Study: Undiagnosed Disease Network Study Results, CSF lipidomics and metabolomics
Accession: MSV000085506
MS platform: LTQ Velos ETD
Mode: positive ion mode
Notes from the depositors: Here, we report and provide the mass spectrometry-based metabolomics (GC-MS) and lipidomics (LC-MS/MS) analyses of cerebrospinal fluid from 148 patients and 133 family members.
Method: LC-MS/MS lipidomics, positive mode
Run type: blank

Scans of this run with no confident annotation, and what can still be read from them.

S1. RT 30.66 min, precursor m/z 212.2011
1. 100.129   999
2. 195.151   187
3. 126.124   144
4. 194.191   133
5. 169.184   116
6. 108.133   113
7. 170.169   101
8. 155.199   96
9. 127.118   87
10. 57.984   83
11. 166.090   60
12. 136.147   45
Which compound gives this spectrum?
Best ion formula, uncertain: C13H26NO+. A better scan would help confirm this.

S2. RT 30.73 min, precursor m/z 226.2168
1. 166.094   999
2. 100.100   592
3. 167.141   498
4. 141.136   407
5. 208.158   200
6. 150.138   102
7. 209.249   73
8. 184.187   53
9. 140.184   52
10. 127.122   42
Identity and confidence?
Best ion formula, uncertain: C14H28NO+. A better scan would help confirm this. Much of the strong signal is not assigned to this ion.

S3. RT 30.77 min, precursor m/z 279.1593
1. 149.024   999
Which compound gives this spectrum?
Likely formula C16H22O4 ([M+H]+, ion C16H23O4+). Likely class: Benzene and substituted derivatives. (p = 0.83).
Peak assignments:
- 149.024 = C8H5O3+
Chance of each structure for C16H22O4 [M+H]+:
- Octyl hydrogen phthalate, CCCCCCCCOC(=O)c1ccccc1C(=O)O 0.25
- Diisobutyl phthalate, CC(C)COC(=O)c1ccccc1C(=O)OCC(C)C 0.05
- Dibutyl phthalate, CCCCOC(=O)c1ccccc1C(=O)OCCCC 0.05
- not listed 0.65

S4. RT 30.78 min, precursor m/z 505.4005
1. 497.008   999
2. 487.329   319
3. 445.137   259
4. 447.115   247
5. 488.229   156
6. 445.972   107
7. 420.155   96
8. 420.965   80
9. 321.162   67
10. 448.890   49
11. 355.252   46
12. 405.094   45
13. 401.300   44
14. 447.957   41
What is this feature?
Best ion formula, uncertain: C30H53N2O4+. A better scan would help confirm this. Much of the strong signal is not assigned to this ion.

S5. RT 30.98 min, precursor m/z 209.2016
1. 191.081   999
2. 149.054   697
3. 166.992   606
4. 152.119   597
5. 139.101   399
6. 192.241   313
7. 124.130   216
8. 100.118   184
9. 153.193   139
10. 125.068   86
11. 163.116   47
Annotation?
Likely siloxane background ion. A better scan would help confirm this. (p = 0.93)

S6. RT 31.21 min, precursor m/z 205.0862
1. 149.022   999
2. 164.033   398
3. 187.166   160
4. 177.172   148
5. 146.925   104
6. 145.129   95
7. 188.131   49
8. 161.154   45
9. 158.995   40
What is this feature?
Best ion formula, uncertain: C12H13O3+. (p = 0.71).
Peak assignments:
- 149.022 = C8H5O3+

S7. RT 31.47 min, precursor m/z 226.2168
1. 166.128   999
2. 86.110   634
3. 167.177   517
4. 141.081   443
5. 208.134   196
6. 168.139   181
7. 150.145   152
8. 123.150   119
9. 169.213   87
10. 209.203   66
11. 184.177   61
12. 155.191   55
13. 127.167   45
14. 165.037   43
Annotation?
Best ion formula, uncertain: C14H28NO+. A better scan would help confirm this.

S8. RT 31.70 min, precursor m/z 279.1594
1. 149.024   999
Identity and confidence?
Likely formula C16H22O4 ([M+H]+, ion C16H23O4+). Likely class: Benzene and substituted derivatives. (p = 0.89).
Peak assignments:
- 149.024 = C8H5O3+
Chance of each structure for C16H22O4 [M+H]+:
- Diisobutyl phthalate, CC(C)COC(=O)c1ccccc1C(=O)OCC(C)C 0.15
- Dibutyl phthalate, CCCCOC(=O)c1ccccc1C(=O)OCCCC 0.07
- Octyl hydrogen phthalate, CCCCCCCCOC(=O)c1ccccc1C(=O)O 0.06
- not listed 0.72

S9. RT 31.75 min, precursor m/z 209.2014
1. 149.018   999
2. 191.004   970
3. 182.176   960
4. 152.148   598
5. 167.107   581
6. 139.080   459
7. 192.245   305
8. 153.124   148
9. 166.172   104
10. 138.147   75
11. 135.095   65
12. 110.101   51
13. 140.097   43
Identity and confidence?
Best ion formula, uncertain: C13H25N2+. A better scan would help confirm this.

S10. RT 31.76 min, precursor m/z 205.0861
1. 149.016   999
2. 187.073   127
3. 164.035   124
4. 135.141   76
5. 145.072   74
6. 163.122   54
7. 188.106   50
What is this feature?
Best ion formula, uncertain: C12H13O3+. A better scan would help confirm this. Much of the strong signal is not assigned to this ion.

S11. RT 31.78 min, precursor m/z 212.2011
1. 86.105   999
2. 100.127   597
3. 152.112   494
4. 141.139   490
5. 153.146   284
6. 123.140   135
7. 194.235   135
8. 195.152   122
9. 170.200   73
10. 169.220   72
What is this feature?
Best ion formula, uncertain: C13H26NO+. A better scan would help confirm this. Much of the strong signal is not assigned to this ion.

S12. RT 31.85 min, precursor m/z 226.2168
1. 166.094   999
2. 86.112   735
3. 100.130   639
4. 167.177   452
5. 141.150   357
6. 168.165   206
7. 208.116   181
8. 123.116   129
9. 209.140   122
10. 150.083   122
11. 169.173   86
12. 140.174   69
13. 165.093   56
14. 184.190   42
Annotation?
Best ion formula, uncertain: C14H28NO+. A better scan would help confirm this. Much of the strong signal is not assigned to this ion.

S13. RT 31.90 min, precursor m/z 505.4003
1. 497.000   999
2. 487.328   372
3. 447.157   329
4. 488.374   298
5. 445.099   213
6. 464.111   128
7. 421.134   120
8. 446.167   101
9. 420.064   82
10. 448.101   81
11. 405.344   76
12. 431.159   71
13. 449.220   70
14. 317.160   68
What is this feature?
Best ion formula, uncertain: C30H53N2O4+. A better scan would help confirm this.

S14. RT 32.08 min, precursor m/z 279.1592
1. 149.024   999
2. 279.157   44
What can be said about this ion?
Likely formula C16H22O4 ([M+H]+, ion C16H23O4+). Likely class: Benzene and substituted derivatives. (p = 0.82).
Peak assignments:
- 279.157 = C16H23O4+ (precursor)
- 149.024 = C8H5O3+
Chance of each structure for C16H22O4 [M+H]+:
- Octyl hydrogen phthalate, CCCCCCCCOC(=O)c1ccccc1C(=O)O 0.25
- Diisobutyl phthalate, CC(C)COC(=O)c1ccccc1C(=O)OCC(C)C 0.05
- Dibutyl phthalate, CCCCOC(=O)c1ccccc1C(=O)OCCCC 0.05
- not listed 0.65

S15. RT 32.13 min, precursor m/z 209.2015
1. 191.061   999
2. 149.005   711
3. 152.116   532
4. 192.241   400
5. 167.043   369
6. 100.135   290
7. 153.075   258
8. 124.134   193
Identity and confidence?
Best ion formula, uncertain: C13H25N2+. A better scan would help confirm this.
